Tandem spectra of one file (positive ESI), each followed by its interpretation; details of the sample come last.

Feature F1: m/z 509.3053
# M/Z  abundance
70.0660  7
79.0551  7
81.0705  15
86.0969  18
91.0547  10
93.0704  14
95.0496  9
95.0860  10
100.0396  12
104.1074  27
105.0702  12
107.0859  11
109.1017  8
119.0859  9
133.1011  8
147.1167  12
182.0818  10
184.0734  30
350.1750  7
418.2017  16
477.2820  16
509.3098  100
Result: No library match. No confident formula. By mass alone: 147.1167 C11H15+, 133.1011 C10H13+, 119.0859 C9H11+, 109.1017 C8H13+, 107.0859 C8H11+, 105.0702 C8H9+, 104.1074 C5H14NO+, 100.0396 C4H6NO2+, 95.0860 C7H11+, 95.0496 C6H7O+, 93.0704 C7H9+, 91.0547 C7H7+, 86.0969 C5H12N+, 81.0705 C6H9+. Eluted at 12.5 min.

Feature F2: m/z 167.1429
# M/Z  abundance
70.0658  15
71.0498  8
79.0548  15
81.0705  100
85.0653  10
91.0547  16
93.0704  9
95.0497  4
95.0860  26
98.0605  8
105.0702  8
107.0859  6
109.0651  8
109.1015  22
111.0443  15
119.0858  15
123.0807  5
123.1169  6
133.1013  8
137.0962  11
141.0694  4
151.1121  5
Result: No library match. No confident formula. By mass alone: 137.0962 C9H13O+, 123.1169 C9H15+, 109.1015 C8H13+, 109.0651 C7H9O+, 107.0859 C8H11+, 95.0860 C7H11+, 93.0704 C7H9+, 85.0653 C5H9O+, 81.0705 C6H9+, 79.0548 C6H7+. Eluted at 12.4 min.

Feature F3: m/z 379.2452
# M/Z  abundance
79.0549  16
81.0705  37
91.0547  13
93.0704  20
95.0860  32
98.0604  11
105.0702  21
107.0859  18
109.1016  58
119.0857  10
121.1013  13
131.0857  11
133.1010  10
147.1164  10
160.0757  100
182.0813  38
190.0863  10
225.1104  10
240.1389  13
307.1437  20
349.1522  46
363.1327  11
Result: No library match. No confident formula. By mass alone: 160.0757 C10H10NO+, 133.1010 C10H13+, 131.0857 C10H11+, 121.1013 C9H13+, 119.0857 C9H11+, 109.1016 C8H13+, 107.0859 C8H11+, 105.0702 C8H9+, 98.0604 C5H8NO+, 95.0860 C7H11+, 93.0704 C7H9+, 91.0547 C7H7+, 81.0705 C6H9+, 79.0549 C6H7+. Eluted at 12.5 min.

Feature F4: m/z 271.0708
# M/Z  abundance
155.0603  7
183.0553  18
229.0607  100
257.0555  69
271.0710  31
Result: Best ion formula, uncertain: C14H11N2O4+. Eluted at 12.7 min.
Possible structures for C14H10N2O4 [M+H]+ (probability): 0.14 Chandrananimycin A, CC(=O)Nc1cc2nc3c(O)cccc3oc-2cc1=O; 0.86 other
Peaks: 155.0603 C10H7N2+; 183.0553 C11H7N2O+ (loss of C3H4O3); 229.0607 C12H9N2O3+ (loss of C2H2O); 257.0555 C13H9N2O4+ (loss of CH2); 271.0710 C14H11N2O4+ precursor

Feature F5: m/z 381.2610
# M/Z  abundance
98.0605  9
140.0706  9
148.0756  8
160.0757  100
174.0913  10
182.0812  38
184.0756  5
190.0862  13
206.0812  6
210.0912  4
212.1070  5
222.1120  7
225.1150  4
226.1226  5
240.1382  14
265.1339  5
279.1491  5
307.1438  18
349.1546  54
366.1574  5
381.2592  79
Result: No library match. No confident formula. By mass alone: 174.0913 C11H12NO+, 160.0757 C10H10NO+, 148.0756 C9H10NO+, 140.0706 C7H10NO2+, 98.0605 C5H8NO+. Eluted at 12.3 min.

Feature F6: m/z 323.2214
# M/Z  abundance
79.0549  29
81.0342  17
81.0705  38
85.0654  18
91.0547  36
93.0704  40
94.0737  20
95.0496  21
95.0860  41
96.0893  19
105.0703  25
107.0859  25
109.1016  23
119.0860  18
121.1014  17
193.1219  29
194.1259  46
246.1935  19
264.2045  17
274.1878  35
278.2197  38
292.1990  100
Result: C19H31O4+; most likely C19H30O4 as [M+H]+. No structure assigned. Eluted at 12.3 min.
Peaks: 79.0549 C6H7+; 81.0342 C5H5O+; 81.0705 C6H9+; 85.0654 C5H9O+; 91.0547 C7H7+; 93.0704 C7H9+; 95.0496 C6H7O+; 95.0860 C7H11+; 105.0703 C8H9+; 107.0859 C8H11+; 109.1016 C8H13+; 119.0860 C9H11+; 121.1014 C9H13+; 193.1219 C12H17O2+

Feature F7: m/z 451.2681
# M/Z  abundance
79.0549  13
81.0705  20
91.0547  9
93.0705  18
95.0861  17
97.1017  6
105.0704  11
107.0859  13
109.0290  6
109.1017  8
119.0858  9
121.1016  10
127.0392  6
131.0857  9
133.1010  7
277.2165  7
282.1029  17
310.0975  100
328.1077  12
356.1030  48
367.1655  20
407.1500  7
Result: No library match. No confident formula. By mass alone: 133.1010 C10H13+, 131.0857 C10H11+, 127.0392 C6H7O3+, 121.1016 C9H13+, 119.0858 C9H11+, 109.1017 C8H13+, 109.0290 C6H5O2+, 107.0859 C8H11+, 105.0704 C8H9+, 97.1017 C7H13+, 95.0861 C7H11+, 93.0705 C7H9+, 91.0547 C7H7+. Eluted at 12.3 min.

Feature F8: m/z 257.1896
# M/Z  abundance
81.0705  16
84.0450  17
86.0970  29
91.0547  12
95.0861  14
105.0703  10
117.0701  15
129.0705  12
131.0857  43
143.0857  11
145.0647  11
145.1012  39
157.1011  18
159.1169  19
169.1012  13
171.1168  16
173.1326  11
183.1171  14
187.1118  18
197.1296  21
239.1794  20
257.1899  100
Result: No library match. No confident formula. Neutral losses: H2O to 239.1794. By mass alone: 173.1326 C13H17+, 171.1168 C13H15+, 169.1012 C13H13+, 159.1169 C12H15+, 157.1011 C12H13+, 145.1012 C11H13+, 145.0647 C10H9O+, 143.0857 C11H11+, 131.0857 C10H11+, 129.0705 C10H9+, 117.0701 C9H9+, 105.0703 C8H9+, 95.0861 C7H11+, 91.0547 C7H7+, 81.0705 C6H9+. Eluted at 12.3 min.

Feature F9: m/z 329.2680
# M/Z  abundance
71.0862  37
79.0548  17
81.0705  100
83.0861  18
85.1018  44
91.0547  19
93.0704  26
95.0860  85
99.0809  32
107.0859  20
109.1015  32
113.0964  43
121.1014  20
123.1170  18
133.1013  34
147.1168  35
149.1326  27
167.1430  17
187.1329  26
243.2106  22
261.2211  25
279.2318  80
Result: Tentatively the lipid FA 18:1;O2 methyl ester (C19H36O4, [M+H]+). Eluted at 12.4 min.
Peaks: 71.0862 C5H11+; 79.0548 C6H7+; 81.0705 C6H9+; 83.0861 C6H11+; 85.1018 C6H13+; 91.0547 C7H7+; 93.0704 C7H9+; 95.0860 C7H11+; 99.0809 C6H11O+; 107.0859 C8H11+; 109.1015 C8H13+; 113.0964 C7H13O+; 121.1014 C9H13+; 123.1170 C9H15+; 133.1013 C10H13+; 147.1168 C11H15+; 149.1326 C11H17+; 167.1430 C11H19O+; 187.1329 C10H19O3+; 243.2106 C18H27+ (loss of CH10O4); 261.2211 C18H29O+ (loss of CH8O3); 279.2318 C18H31O2+ (loss of CH6O2)

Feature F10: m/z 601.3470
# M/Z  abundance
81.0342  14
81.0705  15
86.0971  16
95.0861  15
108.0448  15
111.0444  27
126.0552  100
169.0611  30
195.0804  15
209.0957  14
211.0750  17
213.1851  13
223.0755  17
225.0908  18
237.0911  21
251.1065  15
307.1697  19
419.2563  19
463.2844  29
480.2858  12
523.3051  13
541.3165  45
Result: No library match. No confident formula. By mass alone: 169.0611 C7H9N2O3+, 126.0552 C6H8NO2+, 111.0444 C6H7O2+, 108.0448 C6H6NO+, 95.0861 C7H11+, 81.0705 C6H9+. Eluted at 12.2 min.

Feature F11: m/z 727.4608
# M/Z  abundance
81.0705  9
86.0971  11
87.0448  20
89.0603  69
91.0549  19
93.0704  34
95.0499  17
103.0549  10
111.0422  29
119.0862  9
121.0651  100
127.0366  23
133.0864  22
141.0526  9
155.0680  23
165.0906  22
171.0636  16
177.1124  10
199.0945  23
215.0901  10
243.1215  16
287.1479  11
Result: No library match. No confident formula. By mass alone: 133.0864 C6H13O3+, 121.0651 C8H9O+, 119.0862 C9H11+, 103.0549 C8H7+, 93.0704 C7H9+, 91.0549 C7H7+, 89.0603 C4H9O2+, 86.0971 C5H12N+, 81.0705 C6H9+. Eluted at 12.6 min.

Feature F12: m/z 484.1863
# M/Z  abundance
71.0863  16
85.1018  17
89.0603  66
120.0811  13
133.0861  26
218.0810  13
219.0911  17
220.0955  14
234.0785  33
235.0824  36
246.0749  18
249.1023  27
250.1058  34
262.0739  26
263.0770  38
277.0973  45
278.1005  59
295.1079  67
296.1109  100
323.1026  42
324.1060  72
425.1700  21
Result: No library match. No confident formula. By mass alone: 133.0861 C6H13O3+, 120.0811 C8H10N+, 89.0603 C4H9O2+, 85.1018 C6H13+. Eluted at 12.3 min.

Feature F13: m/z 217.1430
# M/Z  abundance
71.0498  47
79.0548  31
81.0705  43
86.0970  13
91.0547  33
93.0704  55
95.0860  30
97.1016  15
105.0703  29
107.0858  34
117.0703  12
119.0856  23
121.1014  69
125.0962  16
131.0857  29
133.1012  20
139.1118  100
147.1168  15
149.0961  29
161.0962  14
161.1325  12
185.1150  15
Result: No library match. No confident formula. By mass alone: 139.1118 C9H15O+, 125.0962 C8H13O+, 97.1016 C7H13+, 95.0860 C7H11+, 86.0970 C5H12N+, 81.0705 C6H9+. Eluted at 12.5 min.

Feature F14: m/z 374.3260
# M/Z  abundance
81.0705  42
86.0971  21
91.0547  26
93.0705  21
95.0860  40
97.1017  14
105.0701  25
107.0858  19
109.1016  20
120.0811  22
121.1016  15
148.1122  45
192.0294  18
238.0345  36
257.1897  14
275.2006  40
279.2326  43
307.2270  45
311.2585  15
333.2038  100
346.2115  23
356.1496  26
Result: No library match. No confident formula. By mass alone: 148.1122 C10H14N+, 121.1016 C9H13+, 120.0811 C8H10N+, 109.1016 C8H13+, 107.0858 C8H11+, 105.0701 C8H9+, 97.1017 C7H13+, 95.0860 C7H11+, 93.0705 C7H9+, 91.0547 C7H7+, 86.0971 C5H12N+, 81.0705 C6H9+. Eluted at 12.4 min.

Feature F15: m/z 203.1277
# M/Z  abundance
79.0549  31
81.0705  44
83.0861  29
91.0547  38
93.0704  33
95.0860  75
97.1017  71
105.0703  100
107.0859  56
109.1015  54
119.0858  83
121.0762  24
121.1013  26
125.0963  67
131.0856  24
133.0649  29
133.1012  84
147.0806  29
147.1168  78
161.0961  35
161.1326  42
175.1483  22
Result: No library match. No confident formula. By mass alone: 125.0963 C8H13O+, 121.0762 C7H9N2+, 109.1015 C8H13+, 97.1017 C7H13+, 95.0860 C7H11+, 83.0861 C6H11+, 81.0705 C6H9+. Eluted at 12.4 min.

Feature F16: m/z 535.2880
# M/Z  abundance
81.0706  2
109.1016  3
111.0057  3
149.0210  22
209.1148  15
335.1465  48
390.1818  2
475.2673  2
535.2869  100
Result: Best ion formula, uncertain: C27H44NaO9+. Eluted at 12.3 min.
Peaks: 81.0706 C6H9+; 109.1016 C8H13+; 111.0057 C3H4NaO3+; 149.0210 C6H6NaO3+; 209.1148 C10H18NaO3+; 335.1465 C16H24NaO6+; 475.2673 C25H40NaO7+ (loss of C2H4O2); 535.2869 C27H44NaO9+ precursor

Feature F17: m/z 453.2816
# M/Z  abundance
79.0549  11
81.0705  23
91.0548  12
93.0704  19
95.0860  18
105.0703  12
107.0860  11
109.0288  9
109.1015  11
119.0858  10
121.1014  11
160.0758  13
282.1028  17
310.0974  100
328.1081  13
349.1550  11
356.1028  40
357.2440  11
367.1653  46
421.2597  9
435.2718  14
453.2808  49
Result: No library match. No confident formula. Neutral losses: H2O to 435.2718. By mass alone: 121.1014 C9H13+, 119.0858 C9H11+, 109.1015 C8H13+, 109.0288 C6H5O2+, 107.0860 C8H11+, 105.0703 C8H9+, 95.0860 C7H11+, 93.0704 C7H9+, 91.0548 C7H7+. Eluted at 12.2 min.

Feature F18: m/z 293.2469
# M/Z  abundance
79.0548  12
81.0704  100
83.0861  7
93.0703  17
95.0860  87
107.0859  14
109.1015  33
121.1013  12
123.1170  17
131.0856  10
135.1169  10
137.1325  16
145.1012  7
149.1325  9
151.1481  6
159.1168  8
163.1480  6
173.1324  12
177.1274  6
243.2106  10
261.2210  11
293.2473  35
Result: Tentatively the lipid FA 18:3 methyl ester (C19H32O2, [M+H]+). Eluted at 12.4 min.
Peaks: 79.0548 C6H7+; 81.0704 C6H9+; 83.0861 C6H11+; 93.0703 C7H9+; 95.0860 C7H11+; 107.0859 C8H11+; 109.1015 C8H13+; 121.1013 C9H13+; 123.1170 C9H15+; 131.0856 C10H11+; 135.1169 C10H15+; 137.1325 C10H17+; 145.1012 C11H13+; 149.1325 C11H17+; 151.1481 C11H19+; 159.1168 C12H15+; 163.1480 C12H19+; 177.1274 C12H17O+; 243.2106 C18H27+ (loss of CH6O2); 261.2210 C18H29O+ (loss of CH4O); 293.2473 C19H33O2+ precursor

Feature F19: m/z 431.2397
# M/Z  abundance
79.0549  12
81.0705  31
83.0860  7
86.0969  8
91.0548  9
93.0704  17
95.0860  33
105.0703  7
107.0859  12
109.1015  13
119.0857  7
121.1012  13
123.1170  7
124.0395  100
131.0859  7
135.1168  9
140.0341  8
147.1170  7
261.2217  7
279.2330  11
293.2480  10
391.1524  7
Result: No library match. Ranked ion formulas (unconfirmed): C21H39N2O3S2+ (96% of fragment height). By mass alone: 147.1170 C11H15+, 140.0341 C6H6NO3+, 135.1168 C10H15+, 131.0859 C10H11+, 124.0395 C6H6NO2+, 123.1170 C9H15+, 121.1012 C9H13+, 119.0857 C9H11+, 109.1015 C8H13+, 107.0859 C8H11+, 105.0703 C8H9+, 95.0860 C7H11+, 93.0704 C7H9+, 91.0548 C7H7+, 86.0969 C5H12N+, 83.0860 C6H11+, 81.0705 C6H9+, 79.0549 C6H7+. Eluted at 12.7 min.

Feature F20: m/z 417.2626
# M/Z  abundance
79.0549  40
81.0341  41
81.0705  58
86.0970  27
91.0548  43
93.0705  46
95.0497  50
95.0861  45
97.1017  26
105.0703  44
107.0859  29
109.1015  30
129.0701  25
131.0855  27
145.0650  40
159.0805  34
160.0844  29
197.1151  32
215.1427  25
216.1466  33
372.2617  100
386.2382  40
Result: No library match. No confident formula. By mass alone: 131.0855 C10H11+, 129.0701 C10H9+, 109.1015 C8H13+, 107.0859 C8H11+, 105.0703 C8H9+, 97.1017 C7H13+, 95.0861 C7H11+, 95.0497 C6H7O+, 93.0705 C7H9+, 91.0548 C7H7+, 86.0970 C5H12N+, 81.0705 C6H9+, 81.0341 C5H5O+. Eluted at 12.2 min.

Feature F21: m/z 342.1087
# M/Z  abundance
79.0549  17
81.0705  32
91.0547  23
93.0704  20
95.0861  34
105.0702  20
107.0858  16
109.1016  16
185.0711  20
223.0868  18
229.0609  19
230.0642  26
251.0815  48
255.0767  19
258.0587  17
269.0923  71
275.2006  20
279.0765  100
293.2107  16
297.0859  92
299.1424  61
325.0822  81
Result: C17H16N3O5+; most likely C17H15N3O5 as [M+H]+. No structure assigned. Eluted at 12.2 min.
Peaks: 79.0549 C6H7+; 81.0705 C6H9+; 91.0547 C7H7+; 93.0704 C7H9+; 95.0861 C7H11+; 105.0702 C8H9+; 107.0858 C8H11+; 185.0711 C11H9N2O+; 223.0868 C14H11N2O+; 229.0609 C12H9N2O3+; 251.0815 C15H11N2O2+ (loss of C2H5NO3); 255.0767 C14H11N2O3+ (loss of C3H5NO2); 269.0923 C15H13N2O3+ (loss of C2H3NO2); 279.0765 C16H11N2O3+ (loss of CH5NO2); 325.0822 C17H13N2O5+ (loss of NH3)

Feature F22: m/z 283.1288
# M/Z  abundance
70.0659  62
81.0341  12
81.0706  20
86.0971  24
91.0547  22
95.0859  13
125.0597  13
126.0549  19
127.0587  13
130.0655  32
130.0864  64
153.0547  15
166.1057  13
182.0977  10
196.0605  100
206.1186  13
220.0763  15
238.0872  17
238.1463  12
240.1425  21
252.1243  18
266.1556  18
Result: Best ion formula, uncertain: C13H19N2O5+. Eluted at 12.3 min.
Peaks: 70.0659 C4H8N+; 81.0341 C5H5O+; 81.0706 C6H9+; 86.0971 C5H12N+; 91.0547 C7H7+; 95.0859 C7H11+; 125.0597 C7H9O2+; 126.0549 C6H8NO2+; 130.0655 C9H8N+; 130.0864 C6H12NO2+; 153.0547 C8H9O3+; 196.0605 C9H10NO4+ (loss of C4H9NO); 206.1186 C12H16NO2+ (loss of CH3NO3)

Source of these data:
MS platform: Q Exactive
Extract: methanol
Run type: medium control
Data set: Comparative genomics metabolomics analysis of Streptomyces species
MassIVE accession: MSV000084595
